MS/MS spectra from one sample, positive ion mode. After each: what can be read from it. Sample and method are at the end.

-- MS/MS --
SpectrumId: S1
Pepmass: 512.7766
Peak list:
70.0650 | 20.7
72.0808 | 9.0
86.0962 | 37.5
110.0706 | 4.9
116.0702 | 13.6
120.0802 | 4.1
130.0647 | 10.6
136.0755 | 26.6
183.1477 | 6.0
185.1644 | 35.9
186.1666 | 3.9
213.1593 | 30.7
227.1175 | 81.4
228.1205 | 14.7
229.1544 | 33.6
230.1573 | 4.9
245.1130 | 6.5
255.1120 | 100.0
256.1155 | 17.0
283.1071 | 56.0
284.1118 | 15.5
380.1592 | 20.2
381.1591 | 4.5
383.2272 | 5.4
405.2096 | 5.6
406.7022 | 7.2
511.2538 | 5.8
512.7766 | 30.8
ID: By mass alone: 136.0755 C8H10NO+, 130.0647 C9H8N+, 116.0702 C5H10NO2+, 86.0962 C5H12N+, 72.0808 C4H10N+, 70.0650 C4H8N+. Often a marker: 136.0755 (tyrosine immonium), 86.0962 (leucine or isoleucine immonium), 70.0650 (proline immonium); isomers are possible. No confident formula. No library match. RT 7.0 min.

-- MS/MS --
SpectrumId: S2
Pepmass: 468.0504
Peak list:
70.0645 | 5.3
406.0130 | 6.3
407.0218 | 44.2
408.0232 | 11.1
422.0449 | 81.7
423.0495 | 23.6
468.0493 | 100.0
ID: Mass differences fit CH2O2 to 422.0449. By mass alone: 70.0645 C4H8N+. No confident formula. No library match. RT 8.5 min.

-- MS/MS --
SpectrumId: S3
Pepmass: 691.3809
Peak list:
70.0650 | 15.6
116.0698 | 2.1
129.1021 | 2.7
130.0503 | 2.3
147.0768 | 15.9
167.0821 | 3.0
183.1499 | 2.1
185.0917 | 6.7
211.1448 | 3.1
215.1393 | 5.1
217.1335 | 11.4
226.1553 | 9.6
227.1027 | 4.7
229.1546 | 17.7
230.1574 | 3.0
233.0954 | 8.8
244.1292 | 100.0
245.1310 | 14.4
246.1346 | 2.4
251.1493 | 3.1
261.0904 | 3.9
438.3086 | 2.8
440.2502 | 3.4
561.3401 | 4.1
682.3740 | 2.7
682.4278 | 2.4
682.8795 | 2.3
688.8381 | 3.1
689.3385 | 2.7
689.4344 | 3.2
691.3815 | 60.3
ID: By mass alone: 147.0768 C5H11N2O3+, 70.0650 C4H8N+. Often a marker: 70.0650 (proline immonium); isomers are possible. No confident formula. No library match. RT 6.2 min.

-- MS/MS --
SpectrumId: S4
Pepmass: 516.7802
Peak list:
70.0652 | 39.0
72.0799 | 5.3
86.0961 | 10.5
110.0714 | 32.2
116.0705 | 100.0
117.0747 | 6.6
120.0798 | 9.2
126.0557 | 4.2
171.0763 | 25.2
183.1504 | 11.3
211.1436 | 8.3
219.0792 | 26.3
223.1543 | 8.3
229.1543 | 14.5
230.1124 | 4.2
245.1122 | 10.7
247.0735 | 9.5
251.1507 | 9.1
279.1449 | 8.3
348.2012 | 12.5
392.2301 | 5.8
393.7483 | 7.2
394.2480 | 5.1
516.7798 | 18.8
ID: By mass alone: 171.0763 C7H11N2O3+, 116.0705 C5H10NO2+, 110.0714 C5H8N3+, 86.0961 C5H12N+, 70.0652 C4H8N+. Often a marker: 110.0714 (histidine immonium), 70.0652 (proline immonium); isomers are possible. No confident formula. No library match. RT 6.8 min.

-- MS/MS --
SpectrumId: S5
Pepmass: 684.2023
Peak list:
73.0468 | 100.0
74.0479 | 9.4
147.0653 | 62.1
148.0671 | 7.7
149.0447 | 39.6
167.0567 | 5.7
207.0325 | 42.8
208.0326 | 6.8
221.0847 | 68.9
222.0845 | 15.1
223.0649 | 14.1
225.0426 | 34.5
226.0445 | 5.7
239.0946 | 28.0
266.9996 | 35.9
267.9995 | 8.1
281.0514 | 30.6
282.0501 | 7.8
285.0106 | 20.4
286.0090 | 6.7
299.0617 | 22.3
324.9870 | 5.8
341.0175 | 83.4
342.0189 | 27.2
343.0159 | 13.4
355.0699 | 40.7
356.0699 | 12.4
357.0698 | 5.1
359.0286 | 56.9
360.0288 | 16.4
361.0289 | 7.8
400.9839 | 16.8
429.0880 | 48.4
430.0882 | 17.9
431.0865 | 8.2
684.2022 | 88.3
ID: By mass alone: 149.0447 C5H9O5+, 147.0653 C6H11O4+. No confident formula. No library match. RT 20.5 min.

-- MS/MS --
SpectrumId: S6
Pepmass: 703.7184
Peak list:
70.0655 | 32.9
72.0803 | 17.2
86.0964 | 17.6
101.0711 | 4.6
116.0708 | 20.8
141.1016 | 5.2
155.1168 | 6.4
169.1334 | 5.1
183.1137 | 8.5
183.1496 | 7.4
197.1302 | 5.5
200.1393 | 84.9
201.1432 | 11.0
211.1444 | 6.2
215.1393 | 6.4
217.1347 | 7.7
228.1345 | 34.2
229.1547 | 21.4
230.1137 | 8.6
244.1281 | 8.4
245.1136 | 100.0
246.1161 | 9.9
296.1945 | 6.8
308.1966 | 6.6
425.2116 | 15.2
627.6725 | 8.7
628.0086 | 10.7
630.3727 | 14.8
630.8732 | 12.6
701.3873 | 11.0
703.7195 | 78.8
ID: By mass alone: 169.1334 C9H17N2O+, 116.0708 C5H10NO2+, 86.0964 C5H12N+, 72.0803 C4H10N+, 70.0655 C4H8N+. Often a marker: 86.0964 (leucine or isoleucine immonium), 70.0655 (proline immonium); isomers are possible. No confident formula. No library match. RT 7.5 min.

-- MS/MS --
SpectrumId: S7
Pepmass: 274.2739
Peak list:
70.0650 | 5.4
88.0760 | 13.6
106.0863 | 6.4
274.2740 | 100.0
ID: Composition C16H36NO2+; not identified further. RT 9.2 min.
Peak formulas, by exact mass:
  70.0650 C4H8N+
  88.0760 C4H10NO+
  106.0863 C4H12NO2+
  274.2740 precursor
Candidates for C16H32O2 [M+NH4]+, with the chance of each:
  30% Palmitic acid, CCCCCCCCCCCCCCCC(=O)O
  6% Methyl pentadecanoate, CCCCCCCCCCCCCCC(=O)OC
  64% not listed

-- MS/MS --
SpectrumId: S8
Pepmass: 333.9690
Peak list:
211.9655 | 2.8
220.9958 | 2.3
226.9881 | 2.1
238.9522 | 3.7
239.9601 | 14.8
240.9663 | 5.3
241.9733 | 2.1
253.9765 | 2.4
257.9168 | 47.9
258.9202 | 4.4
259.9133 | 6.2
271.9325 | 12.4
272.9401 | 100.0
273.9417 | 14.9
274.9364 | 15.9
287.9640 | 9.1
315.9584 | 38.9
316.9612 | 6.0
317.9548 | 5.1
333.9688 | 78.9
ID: Likely inorganic or metal-containing ion. RT 8.1 min.

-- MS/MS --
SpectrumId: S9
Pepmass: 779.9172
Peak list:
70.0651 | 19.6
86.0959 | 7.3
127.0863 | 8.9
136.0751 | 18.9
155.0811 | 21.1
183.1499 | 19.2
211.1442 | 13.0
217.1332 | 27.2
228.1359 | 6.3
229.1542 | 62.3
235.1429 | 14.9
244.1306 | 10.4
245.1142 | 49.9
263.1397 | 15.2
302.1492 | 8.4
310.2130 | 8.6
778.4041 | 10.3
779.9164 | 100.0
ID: By mass alone: 127.0863 C6H11N2O+, 86.0959 C5H12N+, 70.0651 C4H8N+. Often a marker: 70.0651 (proline immonium); isomers are possible. No confident formula. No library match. RT 8.1 min.

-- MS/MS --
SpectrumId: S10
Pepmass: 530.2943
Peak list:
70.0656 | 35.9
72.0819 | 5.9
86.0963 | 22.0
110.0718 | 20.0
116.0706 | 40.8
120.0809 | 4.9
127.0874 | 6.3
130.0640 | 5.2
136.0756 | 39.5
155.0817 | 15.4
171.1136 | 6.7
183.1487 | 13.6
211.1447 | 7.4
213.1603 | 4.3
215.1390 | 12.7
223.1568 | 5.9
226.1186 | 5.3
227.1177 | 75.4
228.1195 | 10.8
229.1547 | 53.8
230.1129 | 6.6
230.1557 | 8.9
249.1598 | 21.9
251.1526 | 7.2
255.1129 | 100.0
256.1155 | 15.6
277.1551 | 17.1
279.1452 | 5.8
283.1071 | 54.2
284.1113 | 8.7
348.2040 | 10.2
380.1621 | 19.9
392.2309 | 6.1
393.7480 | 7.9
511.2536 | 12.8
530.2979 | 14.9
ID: By mass alone: 155.0817 C7H11N2O2+, 136.0756 C8H10NO+, 116.0706 C5H10NO2+, 86.0963 C5H12N+, 70.0656 C4H8N+. Often a marker: 136.0756 (tyrosine immonium), 86.0963 (leucine or isoleucine immonium), 70.0656 (proline immonium); isomers are possible. No confident formula. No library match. RT 6.8 min.

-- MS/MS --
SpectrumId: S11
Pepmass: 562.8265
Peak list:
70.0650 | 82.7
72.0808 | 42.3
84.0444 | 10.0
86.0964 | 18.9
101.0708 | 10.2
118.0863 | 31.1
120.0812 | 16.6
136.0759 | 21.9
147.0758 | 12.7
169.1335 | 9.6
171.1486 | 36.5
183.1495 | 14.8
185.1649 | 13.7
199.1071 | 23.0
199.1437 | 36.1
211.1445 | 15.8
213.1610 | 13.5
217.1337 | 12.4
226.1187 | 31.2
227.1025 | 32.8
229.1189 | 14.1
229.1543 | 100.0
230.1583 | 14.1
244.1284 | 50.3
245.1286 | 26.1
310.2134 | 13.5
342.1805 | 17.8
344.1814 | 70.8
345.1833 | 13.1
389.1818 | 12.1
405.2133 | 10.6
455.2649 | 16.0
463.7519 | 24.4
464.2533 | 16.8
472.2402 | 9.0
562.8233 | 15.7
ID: By mass alone: 169.1335 C9H17N2O+, 147.0758 C5H11N2O3+, 136.0759 C8H10NO+, 120.0812 C8H10N+, 118.0863 C5H12NO2+, 101.0708 C4H9N2O+, 86.0964 C5H12N+, 84.0444 C4H6NO+, 72.0808 C4H10N+, 70.0650 C4H8N+. Often a marker: 136.0759 (tyrosine immonium), 120.0812 (phenylalanine immonium), 86.0964 (leucine or isoleucine immonium); isomers are possible. No confident formula. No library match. RT 6.8 min.

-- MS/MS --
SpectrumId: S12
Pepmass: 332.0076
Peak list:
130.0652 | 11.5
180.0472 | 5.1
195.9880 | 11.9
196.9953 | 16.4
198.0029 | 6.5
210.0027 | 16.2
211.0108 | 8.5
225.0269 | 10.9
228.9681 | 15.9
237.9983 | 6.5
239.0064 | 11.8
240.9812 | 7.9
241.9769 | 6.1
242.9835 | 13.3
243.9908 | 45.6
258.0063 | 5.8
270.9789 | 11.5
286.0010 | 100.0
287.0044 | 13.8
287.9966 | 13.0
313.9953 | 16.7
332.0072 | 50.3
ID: By mass alone: 130.0652 C9H8N+. Candidate ion formulas, none certain: C11H10NO9S+ 0.11. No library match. RT 6.5 min.

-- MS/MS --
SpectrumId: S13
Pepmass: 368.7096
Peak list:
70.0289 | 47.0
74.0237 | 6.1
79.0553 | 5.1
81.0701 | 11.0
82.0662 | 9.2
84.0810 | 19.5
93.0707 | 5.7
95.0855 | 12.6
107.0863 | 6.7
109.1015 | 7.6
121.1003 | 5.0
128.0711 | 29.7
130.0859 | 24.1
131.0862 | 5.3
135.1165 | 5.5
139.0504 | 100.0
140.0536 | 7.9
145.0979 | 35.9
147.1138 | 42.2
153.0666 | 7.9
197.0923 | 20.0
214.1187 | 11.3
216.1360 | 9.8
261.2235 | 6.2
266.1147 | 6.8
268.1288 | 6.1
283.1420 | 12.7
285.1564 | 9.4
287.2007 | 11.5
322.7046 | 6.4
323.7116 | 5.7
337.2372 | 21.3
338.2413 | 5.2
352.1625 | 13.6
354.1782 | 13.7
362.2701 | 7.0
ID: By mass alone: 139.0504 C6H7N2O2+, 135.1165 C10H15+, 131.0862 C10H11+, 128.0711 C6H10NO2+, 109.1015 C8H13+, 95.0855 C7H11+, 84.0810 C5H10N+, 81.0701 C6H9+, 74.0237 C2H4NO2+, 70.0289 C3H4NO+. Often a marker: 84.0810 (lysine or pipecolate immonium); isomers are possible. No confident formula. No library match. RT 9.6 min.

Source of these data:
Organism: Burkholderia
MS platform: impact
Run details: time: 48 h; extract: solid-phase extraction; strain: Burkholderia cenocepacia J2315; medium: LB
Data set: Burkholderia trimethoprim LB
MassIVE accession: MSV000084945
